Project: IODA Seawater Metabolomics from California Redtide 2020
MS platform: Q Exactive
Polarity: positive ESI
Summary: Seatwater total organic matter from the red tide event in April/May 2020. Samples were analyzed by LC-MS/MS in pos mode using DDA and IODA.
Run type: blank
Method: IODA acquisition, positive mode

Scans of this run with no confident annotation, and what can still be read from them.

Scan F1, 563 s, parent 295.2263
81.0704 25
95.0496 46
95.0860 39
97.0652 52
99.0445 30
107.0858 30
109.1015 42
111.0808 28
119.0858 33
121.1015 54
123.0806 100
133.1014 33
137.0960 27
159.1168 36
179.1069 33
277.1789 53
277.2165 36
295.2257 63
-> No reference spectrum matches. No formula scored well. Neutral losses: H2O to 277.2165. Small ions: 119.0858 C9H11+, 111.0808 C7H11O+, 109.1015 C8H13+, 107.0858 C8H11+, 99.0445 C5H7O2+, 97.0652 C6H9O+, 95.0860 C7H11+, 95.0496 C6H7O+, 81.0704 C6H9+.

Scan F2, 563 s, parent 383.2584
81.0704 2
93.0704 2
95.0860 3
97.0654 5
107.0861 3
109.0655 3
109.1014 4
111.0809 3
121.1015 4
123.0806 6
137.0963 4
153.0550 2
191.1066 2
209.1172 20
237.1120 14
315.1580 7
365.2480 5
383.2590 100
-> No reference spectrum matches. No formula scored well. Small ions: 153.0550 C8H9O3+, 111.0809 C7H11O+, 109.1014 C8H13+, 109.0655 C7H9O+, 107.0861 C8H11+, 97.0654 C6H9O+, 95.0860 C7H11+, 93.0704 C7H9+, 81.0704 C6H9+.

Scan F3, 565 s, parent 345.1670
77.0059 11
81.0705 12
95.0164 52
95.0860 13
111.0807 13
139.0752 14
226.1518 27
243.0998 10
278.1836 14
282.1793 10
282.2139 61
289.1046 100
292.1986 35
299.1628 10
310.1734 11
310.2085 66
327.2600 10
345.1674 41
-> Best ion formula, uncertain: C18H26NaO5+. Much of the strong signal is not assigned to this ion.
